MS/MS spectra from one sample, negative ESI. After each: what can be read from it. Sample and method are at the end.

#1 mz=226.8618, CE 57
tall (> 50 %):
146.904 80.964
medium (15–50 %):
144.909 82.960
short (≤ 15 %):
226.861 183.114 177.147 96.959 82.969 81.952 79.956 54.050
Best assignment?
Likely inorganic or metal-containing ion. Confidence 0.80. The spectrum may be mixed. RT = 124 s

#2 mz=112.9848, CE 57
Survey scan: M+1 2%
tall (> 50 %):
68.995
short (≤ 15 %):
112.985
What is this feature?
Likely Trifluoroacetic acid, O=C(O)C(F)(F)F (C2HF3O2, [M-H]-). Likely class: Carboxylic acids and derivatives. This scan alone may not settle the call. Confidence 0.77. RT = 125 s.
Peaks:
m/z 112.985 precursor
m/z 68.995 CF3-
Structure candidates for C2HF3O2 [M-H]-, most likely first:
77% Trifluoroacetic acid, O=C(O)C(F)(F)F
23% not listed

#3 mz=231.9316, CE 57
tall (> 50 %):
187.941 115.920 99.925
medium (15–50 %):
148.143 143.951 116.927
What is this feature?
Likely inorganic or metal-containing ion. Confidence 0.80. RT = 125 s

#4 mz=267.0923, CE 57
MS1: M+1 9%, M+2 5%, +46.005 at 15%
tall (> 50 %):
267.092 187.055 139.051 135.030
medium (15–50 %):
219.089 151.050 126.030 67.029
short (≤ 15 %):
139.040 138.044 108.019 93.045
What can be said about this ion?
Tentative composition C11H15N4O2S-. Confidence 0.58. RT = 125 s.
Peaks:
m/z 267.092 precursor
m/z 151.050 C7H7N2O2-
m/z 139.051 C6H7N2O2-
m/z 135.030 C5H3N4O-
m/z 126.030 C4H4N3O2-
m/z 108.019 C4H2N3O-
m/z 93.045 C5H5N2-
m/z 67.029 C3H3N2-
Structure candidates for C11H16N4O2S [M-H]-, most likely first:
14% CSCCC1NC(=O)C(Cc2cnc[nH]2)NC1=O (in silico)
86% not listed

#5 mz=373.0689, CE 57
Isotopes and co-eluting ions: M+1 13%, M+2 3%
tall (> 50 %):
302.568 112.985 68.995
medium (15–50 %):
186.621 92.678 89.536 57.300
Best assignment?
Tentatively PyroGlu-Met, CSCCC(NC(=O)C1CCC(=O)N1)C(=O)O or a related isomer (C10H16N2O4S, [M+CF3COO]-). Likely class: Carboxylic acids and derivatives. Another ion of the same compound would help confirm this. Confidence 0.66. RT = 126 s.
Peaks:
m/z 68.995 CF3-

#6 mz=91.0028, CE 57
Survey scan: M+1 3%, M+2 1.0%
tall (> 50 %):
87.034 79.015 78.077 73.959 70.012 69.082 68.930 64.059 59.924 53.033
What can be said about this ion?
Likely inorganic or metal-containing ion. This scan alone may not settle the call. Confidence 0.78. RT = 126 s

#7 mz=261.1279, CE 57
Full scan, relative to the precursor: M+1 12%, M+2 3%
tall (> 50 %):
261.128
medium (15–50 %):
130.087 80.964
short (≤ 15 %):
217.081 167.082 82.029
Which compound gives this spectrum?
Tentative composition C11H21N2O3S-. Confidence 0.64. RT = 126 s.
Peaks:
m/z 261.128 precursor
m/z 167.082 C8H11N2O2-
m/z 130.087 C6H12NO2-
m/z 82.029 C4H4NO-
m/z 80.964 HO3S-
Structure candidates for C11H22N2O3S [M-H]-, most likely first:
15% methionylisoleucine, CCC(C)C(NC(=O)C(N)CCSC)C(=O)O
7% Met-Leu, CSCCC(N)C(=O)NC(CC(C)C)C(=O)O
78% not listed

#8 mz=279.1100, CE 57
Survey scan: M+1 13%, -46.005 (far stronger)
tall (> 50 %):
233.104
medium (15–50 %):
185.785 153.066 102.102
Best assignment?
Tentative composition C12H15N4O4-. Confidence 0.54. RT = 127 s.
Peaks:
m/z 233.104 C11H13N4O2-
m/z 153.066 C7H9N2O2-

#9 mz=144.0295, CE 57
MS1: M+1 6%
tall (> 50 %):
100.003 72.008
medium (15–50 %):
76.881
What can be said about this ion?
C5H6NO4-; most likely C5H7NO4 as [M-H]-. No structure assigned. Confidence 0.89. RT = 127 s.
Peaks:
m/z 100.003 C3H2NO3-
m/z 72.008 C2H2NO2-

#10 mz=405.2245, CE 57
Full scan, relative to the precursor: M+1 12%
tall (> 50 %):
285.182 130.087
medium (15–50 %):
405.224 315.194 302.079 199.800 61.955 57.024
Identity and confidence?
C18H33N2O8-; most likely C18H34N2O8 as [M-H]-. No structure assigned. This scan alone may not settle the call. Confidence 0.76. RT = 127 s.
Peaks:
m/z 405.224 precursor
m/z 285.182 C14H25N2O4-
m/z 130.087 C6H12NO2-

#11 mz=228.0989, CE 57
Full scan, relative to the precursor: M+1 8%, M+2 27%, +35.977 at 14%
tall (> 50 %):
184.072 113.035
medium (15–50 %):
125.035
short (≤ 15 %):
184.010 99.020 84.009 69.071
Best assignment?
C9H14N3O4-; most likely C9H15N3O4 as [M-H]-. No structure assigned. Confidence 0.99. RT = 127 s.
Peaks:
m/z 125.035 C5H5N2O2-
m/z 113.035 C4H5N2O2-
m/z 99.020 C3H3N2O2-
m/z 84.009 C3H2NO2-
m/z 69.071 C5H9-
Structure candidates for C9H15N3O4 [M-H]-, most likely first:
8% 3-[5-(1-hydroxyethyl)-3,6-dioxopiperazin-2-yl]propanamide, CC(O)C1NC(=O)C(CCC(N)=O)NC1=O (in silico)
3% CC1NC(=O)CNC(=O)C(C(C)O)NC1=O (in silico)
89% not listed

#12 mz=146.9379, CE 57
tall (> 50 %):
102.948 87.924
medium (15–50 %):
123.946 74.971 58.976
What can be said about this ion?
Reads as iron adduct ion (FeC2H3O4-). Confidence 0.96. RT = 128 s

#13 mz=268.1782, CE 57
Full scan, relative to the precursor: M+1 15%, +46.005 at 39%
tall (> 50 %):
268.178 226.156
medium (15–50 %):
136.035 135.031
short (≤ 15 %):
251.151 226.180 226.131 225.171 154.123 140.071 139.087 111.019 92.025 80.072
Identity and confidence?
C12H22N5O2-; most likely C12H23N5O2 as [M-H]-. No structure assigned. Likely class: Carboxylic acids and derivatives. Confidence 0.73. RT = 128 s.
Peaks:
m/z 268.178 precursor
m/z 251.151 C12H19N4O2-
m/z 226.156 C11H20N3O2-
m/z 226.131 C9H16N5O2-
m/z 225.171 C11H21N4O-
m/z 154.123 C9H16NO-
m/z 139.087 C7H11N2O-
m/z 135.031 C5H3N4O-
m/z 111.019 C4H3N2O2-
Structure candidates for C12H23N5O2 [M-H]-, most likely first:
31% cyclo(L-Leu-Arg), CC(C)CC1NC(=O)C(CCCNC(=N)N)NC1=O
4% CCC(C)C1NC(=O)C(CCCNC(=N)N)NC1=O (in silico)
65% not listed

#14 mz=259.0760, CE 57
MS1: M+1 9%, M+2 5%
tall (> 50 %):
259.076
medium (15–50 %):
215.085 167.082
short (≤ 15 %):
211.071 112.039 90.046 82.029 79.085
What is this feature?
[M-H]- of C10H16N2O4S; probably PyroGlu-Met, CSCCC(NC(=O)C1CCC(=O)N1)C(=O)O or a near isomer. Likely class: Carboxylic acids and derivatives. Confidence 0.71. RT = 128 s.
Peaks:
m/z 259.076 precursor
m/z 215.085 C9H15N2O2S-
m/z 211.071 C9H11N2O4-
m/z 167.082 C8H11N2O2-
m/z 112.039 C5H6NO2-
m/z 82.029 C4H4NO-
Structure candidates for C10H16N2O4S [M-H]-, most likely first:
71% PyroGlu-Met, CSCCC(NC(=O)C1CCC(=O)N1)C(=O)O
29% not listed

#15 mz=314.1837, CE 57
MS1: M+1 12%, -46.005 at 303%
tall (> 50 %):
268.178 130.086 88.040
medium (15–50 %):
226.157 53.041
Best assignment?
Tentative composition C13H24N5O4-. Another ion of the same compound would help confirm this. RT = 129 s

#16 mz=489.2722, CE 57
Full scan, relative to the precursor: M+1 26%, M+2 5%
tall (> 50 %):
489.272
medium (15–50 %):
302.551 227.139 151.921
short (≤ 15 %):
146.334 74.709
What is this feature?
Tentative composition C25H37N4O6-. This scan alone may not settle the call. RT = 129 s

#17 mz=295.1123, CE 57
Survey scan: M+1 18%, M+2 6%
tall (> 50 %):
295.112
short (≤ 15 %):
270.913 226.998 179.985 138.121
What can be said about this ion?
Tentative composition C14H19N2O3S-. RT = 129 s

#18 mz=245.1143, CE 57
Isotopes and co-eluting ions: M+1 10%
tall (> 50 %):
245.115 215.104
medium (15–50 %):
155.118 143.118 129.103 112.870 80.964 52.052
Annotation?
C10H17N2O5-; most likely C10H18N2O5 as [M-H]-. No structure assigned. Likely class: Carboxylic acids and derivatives. This scan alone may not settle the call. Confidence 0.92. RT = 130 s.
Peaks:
m/z 245.115 precursor
m/z 215.104 C9H15N2O4-
m/z 155.118 C8H15N2O-
m/z 143.118 C7H15N2O-
m/z 129.103 C6H13N2O-
Structure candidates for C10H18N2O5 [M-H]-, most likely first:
15% CC(=O)NC(CO)C(=O)NC(C(=O)O)C(C)C (in silico)
85% not listed

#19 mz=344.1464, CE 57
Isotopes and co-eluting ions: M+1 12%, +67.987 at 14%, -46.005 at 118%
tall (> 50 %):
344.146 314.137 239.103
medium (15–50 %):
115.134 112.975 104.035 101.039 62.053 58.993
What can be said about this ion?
The ion is C14H22N3O7-. Another ion of the same compound would help confirm this. RT = 130 s

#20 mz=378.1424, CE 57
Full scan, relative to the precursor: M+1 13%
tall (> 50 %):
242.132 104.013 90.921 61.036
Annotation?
The ion is C15H25ClN3O6-. Another ion of the same compound would help confirm this. Some main peaks are unassigned, so the spectrum may be mixed. RT = 130 s

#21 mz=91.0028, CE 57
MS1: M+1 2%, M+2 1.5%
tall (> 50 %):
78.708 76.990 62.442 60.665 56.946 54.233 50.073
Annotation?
Likely inorganic or metal-containing ion. This scan alone may not settle the call. Confidence 0.77. RT = 131 s

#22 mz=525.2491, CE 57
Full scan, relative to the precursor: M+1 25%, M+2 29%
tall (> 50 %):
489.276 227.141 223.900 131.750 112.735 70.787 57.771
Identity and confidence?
The ion is C25H38ClN4O6-. This scan alone may not settle the call. Some main peaks are unassigned, so the spectrum may be mixed. RT = 132 s

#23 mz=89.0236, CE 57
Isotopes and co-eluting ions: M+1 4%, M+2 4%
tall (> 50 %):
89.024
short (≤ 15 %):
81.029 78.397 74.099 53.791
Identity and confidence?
The ion is C3H5O3-. This scan alone may not settle the call. RT = 132 s

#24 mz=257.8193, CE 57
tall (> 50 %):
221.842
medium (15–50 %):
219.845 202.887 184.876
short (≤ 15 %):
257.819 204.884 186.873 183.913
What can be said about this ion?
Likely inorganic or metal-containing ion. Confidence 0.80. RT = 132 s

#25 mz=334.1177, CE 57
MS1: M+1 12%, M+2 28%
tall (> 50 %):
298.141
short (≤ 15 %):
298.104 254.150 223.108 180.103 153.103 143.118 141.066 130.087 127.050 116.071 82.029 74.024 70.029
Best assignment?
C13H21ClN3O5-; most likely C13H21N3O5 as [M+Cl]-. No structure assigned. Confidence 0.79. RT = 132 s.
Peaks:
m/z 298.141 C13H20N3O5-
m/z 254.150 C12H20N3O3-
m/z 180.103 C10H14NO2-
m/z 153.103 C8H13N2O-
m/z 143.118 C7H15N2O-
m/z 141.066 C6H9N2O2-
m/z 130.087 C6H12NO2-
m/z 127.050 C5H7N2O2-
m/z 82.029 C4H4NO-
m/z 74.024 C2H4NO2-
Structure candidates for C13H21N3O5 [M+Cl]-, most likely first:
14% CC(C)CC(NC(=O)C1CCC(=O)N1)C(=O)NCC(=O)O (in silico)
5% CCC(C)C(NC(=O)C1CCC(=O)N1)C(=O)NCC(=O)O (in silico)
81% not listed

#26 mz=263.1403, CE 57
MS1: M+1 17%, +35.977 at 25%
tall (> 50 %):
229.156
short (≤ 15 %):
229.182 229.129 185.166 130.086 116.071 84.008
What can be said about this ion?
The ion is C14H19N2O3-. This scan alone may not settle the call. Some main peaks are unassigned, so the spectrum may be mixed. RT = 133 s

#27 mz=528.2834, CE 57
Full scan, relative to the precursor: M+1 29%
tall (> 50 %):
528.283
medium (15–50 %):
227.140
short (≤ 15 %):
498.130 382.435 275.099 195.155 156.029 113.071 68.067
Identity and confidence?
Tentatively CCC(C)C(NC(=O)C1CCCN1C(=O)C(Cc1ccccc1)NC(=O)C1CCCN1C(=O)CN)C(=O)O or a related isomer (C27H39N5O6, [M-H]-). Likely class: Polypeptides. This scan alone may not settle the call. Confidence 0.52. RT = 133 s.
Peaks:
m/z 528.283 precursor
m/z 275.099 C9H15N4O6-
m/z 227.140 C11H19N2O3-
m/z 113.071 C5H9N2O-
Structure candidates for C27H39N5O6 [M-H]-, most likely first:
15% CC(C)CC(NC(=O)C1CCCN1C(=O)C(Cc1ccccc1)NC(=O)C1CCCN1C(=O)CN)C(=O)O
8% CCC(C)C(NC(=O)C1CCCN1C(=O)C(Cc1ccccc1)NC(=O)C1CCCN1C(=O)CN)C(=O)O
77% not listed

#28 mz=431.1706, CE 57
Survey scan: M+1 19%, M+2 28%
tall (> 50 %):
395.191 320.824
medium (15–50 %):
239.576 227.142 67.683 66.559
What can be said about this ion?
The ion is C18H28ClN4O6-. Another ion of the same compound would help confirm this. Some main peaks are unassigned, so the spectrum may be mixed. RT = 133 s

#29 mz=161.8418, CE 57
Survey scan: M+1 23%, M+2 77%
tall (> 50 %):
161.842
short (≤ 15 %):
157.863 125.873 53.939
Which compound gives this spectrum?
Likely inorganic or metal-containing ion. This scan alone may not settle the call. Confidence 0.78. RT = 133 s

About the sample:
MS platform: Thermo Q Exactive HF hybrid Orbitrap
Preparation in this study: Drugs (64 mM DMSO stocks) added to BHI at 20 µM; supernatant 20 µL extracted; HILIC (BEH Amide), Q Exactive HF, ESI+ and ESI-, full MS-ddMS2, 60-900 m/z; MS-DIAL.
Run type: pooled QC
This injection: sample source: bacterial growth media; chromatography: HILIC; ACQUITY UPLC BEH Amide (150 x 2.1mm,1.7um); material: Media; factor: Pool
Project: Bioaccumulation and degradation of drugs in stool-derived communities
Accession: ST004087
